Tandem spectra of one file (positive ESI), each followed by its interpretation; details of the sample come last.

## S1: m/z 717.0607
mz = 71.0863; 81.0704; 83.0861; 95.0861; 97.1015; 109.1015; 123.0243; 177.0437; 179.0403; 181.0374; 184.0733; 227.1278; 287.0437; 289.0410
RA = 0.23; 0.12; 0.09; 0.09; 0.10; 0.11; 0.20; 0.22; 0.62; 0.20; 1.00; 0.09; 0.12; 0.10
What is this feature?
By mass alone: 109.1015 C8H13+, 97.1015 C7H13+, 95.0861 C7H11+, 83.0861 C6H11+, 81.0704 C6H9+. No formula scored well. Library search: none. Elutes at 25.3 min.

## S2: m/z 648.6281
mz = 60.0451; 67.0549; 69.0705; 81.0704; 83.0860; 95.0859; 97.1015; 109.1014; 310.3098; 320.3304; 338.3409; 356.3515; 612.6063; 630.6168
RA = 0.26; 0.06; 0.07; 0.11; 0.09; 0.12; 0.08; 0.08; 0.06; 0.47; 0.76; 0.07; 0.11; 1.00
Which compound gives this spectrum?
Composition C42H82NO3+; not identified further. Elutes at 25.6 min.

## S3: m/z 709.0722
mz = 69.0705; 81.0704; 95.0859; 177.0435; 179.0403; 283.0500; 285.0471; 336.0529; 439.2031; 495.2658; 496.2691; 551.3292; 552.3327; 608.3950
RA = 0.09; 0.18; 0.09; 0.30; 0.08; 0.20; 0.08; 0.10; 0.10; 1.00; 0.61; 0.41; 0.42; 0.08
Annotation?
By mass alone: 95.0859 C7H11+, 81.0704 C6H9+, 69.0705 C5H9+. No formula scored well. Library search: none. Elutes at 25.3 min.

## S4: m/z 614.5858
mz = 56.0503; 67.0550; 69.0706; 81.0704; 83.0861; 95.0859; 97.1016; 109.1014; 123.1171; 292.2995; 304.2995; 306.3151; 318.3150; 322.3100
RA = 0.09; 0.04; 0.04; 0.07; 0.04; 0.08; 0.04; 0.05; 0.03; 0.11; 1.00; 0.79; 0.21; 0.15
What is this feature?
By mass alone: 109.1014 C8H13+, 95.0859 C7H11+, 81.0704 C6H9+. No formula scored well. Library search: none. Elutes at 25.2 min.

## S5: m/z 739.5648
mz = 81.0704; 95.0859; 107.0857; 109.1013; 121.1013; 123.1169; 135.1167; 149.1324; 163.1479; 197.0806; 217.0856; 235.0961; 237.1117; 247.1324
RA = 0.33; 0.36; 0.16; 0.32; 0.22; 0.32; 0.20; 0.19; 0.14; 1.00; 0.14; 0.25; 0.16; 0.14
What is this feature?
By mass alone: 149.1324 C11H17+, 135.1167 C10H15+, 123.1169 C9H15+, 121.1013 C9H13+, 109.1013 C8H13+, 107.0857 C8H11+, 95.0859 C7H11+, 81.0704 C6H9+. No formula scored well. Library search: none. Elutes at 25.1 min.

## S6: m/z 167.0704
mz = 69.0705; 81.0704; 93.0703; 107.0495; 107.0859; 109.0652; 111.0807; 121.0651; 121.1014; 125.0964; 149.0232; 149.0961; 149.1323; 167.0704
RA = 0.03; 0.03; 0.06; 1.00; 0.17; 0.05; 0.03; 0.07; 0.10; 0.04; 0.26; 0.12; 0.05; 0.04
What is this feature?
Tentatively methyl 4-hydroxyphenylacetate, COC(=O)Cc1ccc(O)cc1 or a related isomer (C9H10O3, [M+H]+). Estimated probability 0.56. Elutes at 25.7 min.
Peaks:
- m/z 167.0704 C9H11O3+ precursor
- m/z 121.0651 C8H9O+ loss of CH2O2
- m/z 109.0652 C7H9O+ loss of C2H2O2
- m/z 107.0495 C7H7O+ loss of C2H4O2
- m/z 93.0703 C7H9+ loss of C2H2O3
Possible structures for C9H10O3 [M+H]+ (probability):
- methyl 4-hydroxyphenylacetate, COC(=O)Cc1ccc(O)cc1 0.33
- 3-(4-hydroxyphenyl)propionic acid, O=C(O)CCc1ccc(O)cc1 0.05
- other 0.62

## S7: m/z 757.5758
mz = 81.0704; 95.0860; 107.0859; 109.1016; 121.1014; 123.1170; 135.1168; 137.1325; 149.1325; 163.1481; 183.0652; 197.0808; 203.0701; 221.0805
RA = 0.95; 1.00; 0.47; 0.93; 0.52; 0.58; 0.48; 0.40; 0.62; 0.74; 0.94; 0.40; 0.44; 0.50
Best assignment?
Tentative formulas, best first: C50H77O5+ (score 0.62, explains 92%). The first would be C50H76O5 as [M+H]+. Assuming C50H77O5+: fragments: 221.0805 C12H13O4+, 203.0701 C12H11O3+, 197.0808 C10H13O4+, 183.0652 C9H11O4+, 163.1481 C12H19+, 149.1325 C11H17+, 137.1325 C10H17+, 135.1168 C10H15+, 123.1170 C9H15+, 121.1014 C9H13+, 109.1016 C8H13+, 107.0859 C8H11+, 95.0860 C7H11+, 81.0704 C6H9+. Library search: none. Elutes at 25.9 min.

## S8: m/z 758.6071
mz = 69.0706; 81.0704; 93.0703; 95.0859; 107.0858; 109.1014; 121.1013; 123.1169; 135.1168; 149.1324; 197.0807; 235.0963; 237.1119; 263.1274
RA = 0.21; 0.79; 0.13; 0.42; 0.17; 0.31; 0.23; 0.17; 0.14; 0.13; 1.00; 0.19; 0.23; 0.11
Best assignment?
Tentative formulas, best first: C50H80NO4+ (score 0.57, explains 83%). Assuming C50H80NO4+: fragment formulas: 263.1274 C15H19O4+, 237.1119 C13H17O4+, 235.0963 C13H15O4+, 197.0807 C10H13O4+, 149.1324 C11H17+, 135.1168 C10H15+, 123.1169 C9H15+, 121.1013 C9H13+, 109.1014 C8H13+, 107.0858 C8H11+, 95.0859 C7H11+, 93.0703 C7H9+, 81.0704 C6H9+, 69.0706 C5H9+. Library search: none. Elutes at 26.1 min.

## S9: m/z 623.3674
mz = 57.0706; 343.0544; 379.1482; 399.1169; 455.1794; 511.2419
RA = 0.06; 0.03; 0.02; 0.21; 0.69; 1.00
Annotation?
Tentative formulas, best first: C48H47+ (score 0.13, explains 92%). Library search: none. Elutes at 25.4 min.

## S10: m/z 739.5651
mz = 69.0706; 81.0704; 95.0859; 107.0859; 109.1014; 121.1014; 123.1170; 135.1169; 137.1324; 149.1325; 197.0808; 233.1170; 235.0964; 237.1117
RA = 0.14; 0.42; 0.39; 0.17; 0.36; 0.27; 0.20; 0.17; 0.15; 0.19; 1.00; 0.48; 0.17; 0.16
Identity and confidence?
Tentative formulas, best first: C50H75O4+ (score 0.62, explains 88%). The first would be C50H74O4 as [M+H]+. Assuming C50H75O4+: assigned ions: 237.1117 C13H17O4+, 235.0964 C13H15O4+, 233.1170 C14H17O3+, 197.0808 C10H13O4+, 149.1325 C11H17+, 137.1324 C10H17+, 135.1169 C10H15+, 123.1170 C9H15+, 121.1014 C9H13+, 109.1014 C8H13+, 107.0859 C8H11+, 95.0859 C7H11+, 81.0704 C6H9+, 69.0706 C5H9+. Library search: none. Elutes at 25.7 min.

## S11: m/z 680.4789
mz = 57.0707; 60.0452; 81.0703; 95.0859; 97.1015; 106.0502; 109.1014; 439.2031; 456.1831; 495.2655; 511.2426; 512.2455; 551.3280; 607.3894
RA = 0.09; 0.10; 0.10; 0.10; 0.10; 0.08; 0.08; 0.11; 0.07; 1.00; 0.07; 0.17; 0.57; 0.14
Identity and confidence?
Tentative composition C42H67NO4P+. Another ion of the same compound would help confirm this. Estimated probability 0.90. Elutes at 26.0 min.
Peaks:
- m/z 551.3280 C34H48O4P+ loss of C8H19N
- m/z 495.2655 C30H40O4P+ loss of C12H27N
- m/z 439.2031 C26H32O4P+
- m/z 109.1014 C8H13+
- m/z 97.1015 C7H13+
- m/z 95.0859 C7H11+
- m/z 81.0703 C6H9+
- m/z 57.0707 C4H9+

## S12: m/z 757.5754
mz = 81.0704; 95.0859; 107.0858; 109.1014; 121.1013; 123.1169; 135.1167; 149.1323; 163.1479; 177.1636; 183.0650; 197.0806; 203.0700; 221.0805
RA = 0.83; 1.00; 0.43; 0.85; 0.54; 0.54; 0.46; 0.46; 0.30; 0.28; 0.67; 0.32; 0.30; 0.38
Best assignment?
By mass alone: 149.1323 C11H17+, 135.1167 C10H15+, 123.1169 C9H15+, 121.1013 C9H13+, 109.1014 C8H13+, 107.0858 C8H11+, 95.0859 C7H11+, 81.0704 C6H9+. No formula scored well. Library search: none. Elutes at 25.1 min.

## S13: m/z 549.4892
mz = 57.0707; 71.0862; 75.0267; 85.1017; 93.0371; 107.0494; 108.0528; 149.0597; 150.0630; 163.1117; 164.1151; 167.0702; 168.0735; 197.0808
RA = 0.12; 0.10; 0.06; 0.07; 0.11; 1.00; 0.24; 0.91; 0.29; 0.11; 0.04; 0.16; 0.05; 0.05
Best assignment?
By mass alone: 163.1117 C11H15O+, 107.0494 C7H7O+, 85.1017 C6H13+, 71.0862 C5H11+. No formula scored well. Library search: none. Elutes at 26.0 min.

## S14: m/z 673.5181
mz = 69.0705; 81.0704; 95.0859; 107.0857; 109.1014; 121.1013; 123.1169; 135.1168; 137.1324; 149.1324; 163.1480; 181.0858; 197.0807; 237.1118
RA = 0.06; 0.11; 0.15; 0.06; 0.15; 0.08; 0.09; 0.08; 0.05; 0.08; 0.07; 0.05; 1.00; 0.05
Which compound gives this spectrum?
Tentative formulas, best first: C45H69O4+ (score 0.81, explains 96%). The first would be C45H68O4 as [M+H]+. Assuming C45H69O4+: assigned ions: 237.1118 C13H17O4+, 197.0807 C10H13O4+, 181.0858 C10H13O3+, 163.1480 C12H19+, 149.1324 C11H17+, 137.1324 C10H17+, 135.1168 C10H15+, 123.1169 C9H15+, 121.1013 C9H13+, 109.1014 C8H13+, 107.0857 C8H11+, 95.0859 C7H11+, 81.0704 C6H9+, 69.0705 C5H9+. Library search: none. Elutes at 25.6 min.

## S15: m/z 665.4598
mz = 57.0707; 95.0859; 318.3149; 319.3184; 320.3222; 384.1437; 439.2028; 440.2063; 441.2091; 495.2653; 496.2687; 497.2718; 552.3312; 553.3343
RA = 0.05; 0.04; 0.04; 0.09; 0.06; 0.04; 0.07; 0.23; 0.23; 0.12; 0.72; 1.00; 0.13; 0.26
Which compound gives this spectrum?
Tentative composition C42H64O4P+. The selected precursor is its M+2 isotope peak. Elutes at 25.2 min.

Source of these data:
Source given for the study: Bathymodiolus antarcticus|1684310
Acquired on: Q Exactive
Preparation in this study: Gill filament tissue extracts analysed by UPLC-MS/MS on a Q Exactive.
Sample: material: gill filament
Project: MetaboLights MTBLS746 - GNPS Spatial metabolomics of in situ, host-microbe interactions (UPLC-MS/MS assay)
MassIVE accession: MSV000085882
